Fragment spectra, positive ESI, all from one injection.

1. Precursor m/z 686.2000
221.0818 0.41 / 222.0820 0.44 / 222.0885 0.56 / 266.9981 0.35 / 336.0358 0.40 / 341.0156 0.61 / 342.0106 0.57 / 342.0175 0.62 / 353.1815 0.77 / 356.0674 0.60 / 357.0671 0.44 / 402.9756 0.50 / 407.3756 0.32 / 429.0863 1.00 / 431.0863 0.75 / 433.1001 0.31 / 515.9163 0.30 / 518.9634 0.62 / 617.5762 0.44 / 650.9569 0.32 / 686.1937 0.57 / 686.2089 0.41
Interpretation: Formula candidates: C33H37NO13P+, score 0.26. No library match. tR 12.6 min. CE 15.

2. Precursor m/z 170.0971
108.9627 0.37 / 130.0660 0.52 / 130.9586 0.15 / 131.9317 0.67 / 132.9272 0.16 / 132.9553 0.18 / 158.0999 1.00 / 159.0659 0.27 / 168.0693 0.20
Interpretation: The ion is C12H12N+. This scan alone may not settle the call. Much of the strong signal is not assigned to this ion. The spectrum may be mixed. tR 13.5 min. CE 15.

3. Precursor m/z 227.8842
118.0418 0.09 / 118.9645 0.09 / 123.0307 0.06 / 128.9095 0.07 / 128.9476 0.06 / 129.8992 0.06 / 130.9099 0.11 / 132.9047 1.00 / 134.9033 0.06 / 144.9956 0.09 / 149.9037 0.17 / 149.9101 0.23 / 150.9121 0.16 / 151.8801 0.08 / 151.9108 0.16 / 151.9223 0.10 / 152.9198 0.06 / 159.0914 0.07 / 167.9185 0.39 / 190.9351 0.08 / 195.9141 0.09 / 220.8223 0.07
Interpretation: Reads as inorganic or metal-containing ion. This scan alone may not settle the call. (p = 0.78) The spectrum may be mixed. tR 14.2 min. CE 15.

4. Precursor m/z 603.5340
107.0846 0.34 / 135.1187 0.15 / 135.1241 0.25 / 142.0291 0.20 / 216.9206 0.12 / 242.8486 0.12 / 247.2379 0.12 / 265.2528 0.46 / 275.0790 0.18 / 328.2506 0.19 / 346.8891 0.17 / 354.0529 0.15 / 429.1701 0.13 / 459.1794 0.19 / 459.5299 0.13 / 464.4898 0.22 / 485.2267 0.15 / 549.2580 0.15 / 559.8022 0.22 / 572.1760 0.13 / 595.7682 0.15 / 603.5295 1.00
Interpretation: Ion C39H71O4+, likely [M+H-H2O]+ of C39H72O5; structure open. tR 13.2 min. CE 15.

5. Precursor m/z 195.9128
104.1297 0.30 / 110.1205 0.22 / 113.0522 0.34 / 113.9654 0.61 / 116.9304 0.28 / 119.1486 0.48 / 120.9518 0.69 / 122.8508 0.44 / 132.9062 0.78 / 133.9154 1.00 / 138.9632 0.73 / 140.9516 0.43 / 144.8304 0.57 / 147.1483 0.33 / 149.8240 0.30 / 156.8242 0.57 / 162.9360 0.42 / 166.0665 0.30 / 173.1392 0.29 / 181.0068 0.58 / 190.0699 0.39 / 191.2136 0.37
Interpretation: Reads as inorganic or metal-containing ion. This scan alone may not settle the call. (p = 0.78). tR 14.0 min. CE 15.

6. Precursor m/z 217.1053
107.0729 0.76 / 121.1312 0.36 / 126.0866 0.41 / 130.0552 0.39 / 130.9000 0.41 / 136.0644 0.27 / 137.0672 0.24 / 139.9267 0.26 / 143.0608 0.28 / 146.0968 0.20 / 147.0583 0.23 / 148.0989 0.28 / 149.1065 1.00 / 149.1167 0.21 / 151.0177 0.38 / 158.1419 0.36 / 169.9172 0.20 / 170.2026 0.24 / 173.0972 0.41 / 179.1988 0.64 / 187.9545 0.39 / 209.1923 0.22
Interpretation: By mass alone: 149.1167 C7H17O3+. No confident formula. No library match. tR 12.9 min. CE 15.

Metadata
Instrument: Waters SYNAPT G2-S
